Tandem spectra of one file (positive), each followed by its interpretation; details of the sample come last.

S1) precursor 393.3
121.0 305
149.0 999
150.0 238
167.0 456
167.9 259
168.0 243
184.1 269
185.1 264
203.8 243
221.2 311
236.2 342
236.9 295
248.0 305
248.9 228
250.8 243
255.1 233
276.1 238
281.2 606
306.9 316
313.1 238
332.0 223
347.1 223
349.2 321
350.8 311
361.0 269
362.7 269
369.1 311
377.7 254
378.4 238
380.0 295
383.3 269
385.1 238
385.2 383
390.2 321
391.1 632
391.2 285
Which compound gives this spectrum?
Ion formula probably C23H41N2O3+. The call may need more than this one scan. RT = 10.1 min

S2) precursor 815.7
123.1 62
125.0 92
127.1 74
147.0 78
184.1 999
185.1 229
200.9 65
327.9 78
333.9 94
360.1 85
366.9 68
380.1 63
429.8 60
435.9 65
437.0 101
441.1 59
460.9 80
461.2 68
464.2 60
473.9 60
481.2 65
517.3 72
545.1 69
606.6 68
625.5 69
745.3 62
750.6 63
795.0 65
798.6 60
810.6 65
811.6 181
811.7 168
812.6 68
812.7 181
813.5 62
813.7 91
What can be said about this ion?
Probably LPC 38:3, C46H88NO7P, as [M+NH4]+. (p = 0.75). RT = 8.5 min

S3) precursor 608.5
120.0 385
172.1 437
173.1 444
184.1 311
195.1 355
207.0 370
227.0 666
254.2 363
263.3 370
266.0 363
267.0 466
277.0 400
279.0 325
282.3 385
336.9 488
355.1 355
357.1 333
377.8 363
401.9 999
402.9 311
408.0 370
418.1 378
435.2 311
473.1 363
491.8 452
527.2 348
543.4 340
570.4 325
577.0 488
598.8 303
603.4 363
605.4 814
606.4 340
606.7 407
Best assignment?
Ion formula probably C35H71NNaO5+. Another ion of the same compound would help confirm this. RT = 12.0 min

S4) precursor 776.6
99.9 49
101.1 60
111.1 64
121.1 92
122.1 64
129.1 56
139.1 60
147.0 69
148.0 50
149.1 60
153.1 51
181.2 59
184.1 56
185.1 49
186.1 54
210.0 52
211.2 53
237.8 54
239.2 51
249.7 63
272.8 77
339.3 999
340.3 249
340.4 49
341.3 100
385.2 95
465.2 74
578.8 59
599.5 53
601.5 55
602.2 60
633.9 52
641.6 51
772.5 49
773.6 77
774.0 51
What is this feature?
C42H83NO9P+; most likely C42H79O9P as [M+NH4]+. No structure assigned. Class: Glycerophospholipids. (p = 0.75). RT = 9.4 min

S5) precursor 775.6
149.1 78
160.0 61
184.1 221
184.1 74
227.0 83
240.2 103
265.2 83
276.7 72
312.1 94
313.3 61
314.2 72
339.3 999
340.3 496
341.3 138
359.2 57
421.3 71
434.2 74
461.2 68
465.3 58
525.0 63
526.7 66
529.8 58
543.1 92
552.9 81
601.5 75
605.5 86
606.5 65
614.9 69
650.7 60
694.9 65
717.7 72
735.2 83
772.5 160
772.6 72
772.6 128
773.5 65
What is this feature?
Ion formula probably C43H84O9P+. RT = 7.7 min

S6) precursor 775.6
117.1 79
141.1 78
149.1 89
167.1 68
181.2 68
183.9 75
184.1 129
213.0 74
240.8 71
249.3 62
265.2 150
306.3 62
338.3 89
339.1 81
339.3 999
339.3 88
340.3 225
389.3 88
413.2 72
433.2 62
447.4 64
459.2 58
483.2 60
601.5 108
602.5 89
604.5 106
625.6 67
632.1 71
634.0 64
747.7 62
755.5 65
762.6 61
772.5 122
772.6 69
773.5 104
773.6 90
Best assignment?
Ion formula probably C43H84O9P+. RT = 8.9 min

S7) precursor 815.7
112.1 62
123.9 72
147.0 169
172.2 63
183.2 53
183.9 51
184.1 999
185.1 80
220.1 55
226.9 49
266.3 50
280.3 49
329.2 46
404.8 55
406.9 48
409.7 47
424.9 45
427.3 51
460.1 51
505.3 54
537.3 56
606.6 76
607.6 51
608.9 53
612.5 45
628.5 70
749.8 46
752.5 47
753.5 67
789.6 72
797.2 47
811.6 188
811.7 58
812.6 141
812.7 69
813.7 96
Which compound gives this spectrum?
A weak lead: PC O-38:3, C46H88NO7P, [M+NH4]+. (p = 0.58). RT = 10.3 min

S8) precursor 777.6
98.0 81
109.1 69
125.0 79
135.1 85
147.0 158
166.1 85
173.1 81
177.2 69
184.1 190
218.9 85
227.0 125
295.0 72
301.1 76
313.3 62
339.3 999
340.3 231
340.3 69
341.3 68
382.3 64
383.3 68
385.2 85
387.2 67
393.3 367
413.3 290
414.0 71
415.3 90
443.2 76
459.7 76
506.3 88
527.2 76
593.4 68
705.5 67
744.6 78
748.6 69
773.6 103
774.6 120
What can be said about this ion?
Ion formula probably C43H86O9P+. RT = 10.2 min

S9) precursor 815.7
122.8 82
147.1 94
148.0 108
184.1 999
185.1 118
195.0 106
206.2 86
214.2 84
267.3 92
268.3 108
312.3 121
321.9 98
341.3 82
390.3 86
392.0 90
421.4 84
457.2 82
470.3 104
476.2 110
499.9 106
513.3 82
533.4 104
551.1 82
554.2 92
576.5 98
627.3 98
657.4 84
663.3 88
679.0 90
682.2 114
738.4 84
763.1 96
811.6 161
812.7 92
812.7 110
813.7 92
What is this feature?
A weak lead: PC O-38:3, C46H88NO7P, [M+NH4]+. (p = 0.58). RT = 8.4 min

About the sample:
Organism listed for the study: Homo sapiens
Instrument: maXis
Preparation in this study: Samples extracted with ethyl acetate or methanol; analysed by LC-MS/MS on a maXis qTOF instrument.
Study design: Tandem MS dataset of lung samples from cystic fibrosis patients, extracted with ethyl acetate or methanol. The design compares the two extraction solvents across samples.
Clinical group: cystic fibrosis
Extract: ethyl acetate
Data set: Lung cysticFibrosis tandemMS
Repository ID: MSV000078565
